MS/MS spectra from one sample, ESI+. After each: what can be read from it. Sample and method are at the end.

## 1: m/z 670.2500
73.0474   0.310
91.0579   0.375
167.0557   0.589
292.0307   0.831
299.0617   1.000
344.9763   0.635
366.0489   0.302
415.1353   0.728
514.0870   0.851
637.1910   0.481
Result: No formula scored well. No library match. Elutes at 11.7 min.

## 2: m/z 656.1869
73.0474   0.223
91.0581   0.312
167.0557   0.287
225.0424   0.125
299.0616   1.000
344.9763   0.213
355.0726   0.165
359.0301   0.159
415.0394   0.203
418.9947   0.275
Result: Likely siloxane background ion. Elutes at 11.8 min.

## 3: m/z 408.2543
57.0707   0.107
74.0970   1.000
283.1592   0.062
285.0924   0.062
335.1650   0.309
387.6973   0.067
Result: Small ions: 74.0970 C4H12N+. Formula candidates: C26H34NO3+, score 0.32. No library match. Elutes at 12.1 min.

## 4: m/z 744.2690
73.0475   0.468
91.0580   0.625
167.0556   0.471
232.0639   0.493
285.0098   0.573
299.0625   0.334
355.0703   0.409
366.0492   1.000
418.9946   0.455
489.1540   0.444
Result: No formula scored well. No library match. Elutes at 12.2 min.

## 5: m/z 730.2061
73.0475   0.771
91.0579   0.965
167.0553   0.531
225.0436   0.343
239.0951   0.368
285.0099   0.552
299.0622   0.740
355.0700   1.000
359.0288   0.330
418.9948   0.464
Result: Likely siloxane background ion. Elutes at 12.5 min.

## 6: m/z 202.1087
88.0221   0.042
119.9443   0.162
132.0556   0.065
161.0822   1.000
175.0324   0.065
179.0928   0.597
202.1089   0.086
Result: The ion is C10H12N5+. This scan alone may not settle the call. Elutes at 15.7 min.
Assigned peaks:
202.1089: C10H12N5+ precursor
161.0822: C8H9N4+ (loss of C2H3N)
132.0556: C7H6N3+ (loss of C3H6N2)

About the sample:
Source given for the study: environmental samples
Mass spectrometer: Q Exactive HF
Study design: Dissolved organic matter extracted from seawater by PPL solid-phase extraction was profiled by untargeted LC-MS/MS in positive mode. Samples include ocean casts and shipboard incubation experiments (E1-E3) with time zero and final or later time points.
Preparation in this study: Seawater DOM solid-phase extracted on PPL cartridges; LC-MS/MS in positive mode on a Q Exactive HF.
Run details: material: seawater dissolved organic matter; method: LC-MS/MS positive mode, Q Exactive HF; setting: ocean cast 12; extract: PPL solid-phase extraction
Project: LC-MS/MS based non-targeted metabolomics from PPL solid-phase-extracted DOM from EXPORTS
